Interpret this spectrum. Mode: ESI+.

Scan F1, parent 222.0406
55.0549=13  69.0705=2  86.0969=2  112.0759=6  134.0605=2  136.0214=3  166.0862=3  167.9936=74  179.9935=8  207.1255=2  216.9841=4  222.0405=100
C11H12NS2+; most likely C11H11NS2 as [M+H]+. No structure assigned. Estimated probability 0.82. tR 7.8 min.
Structure candidates for C11H11NS2 [M+H]+, most likely first: 2-but-3-enylsulfanyl-1,3-benzothiazole, C=CCCSc1nc2ccccc2s1, p=0.22; not listed, p=0.78
Peak assignments: 55.0549 C4H7+; 167.9936 C7H6NS2+; 179.9935 C8H6NS2+; 222.0405 C11H12NS2+ (precursor)

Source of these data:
Acquired on: Q Exactive HF
Preparation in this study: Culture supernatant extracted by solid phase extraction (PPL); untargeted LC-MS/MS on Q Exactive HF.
Run details: extract: solid phase extraction (PPL); material: culture supernatant
Title: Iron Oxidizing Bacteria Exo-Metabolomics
Keywords: Non-targeted Metabolomics, Iron Oxidizing Bacteria, Exo-Metabolome
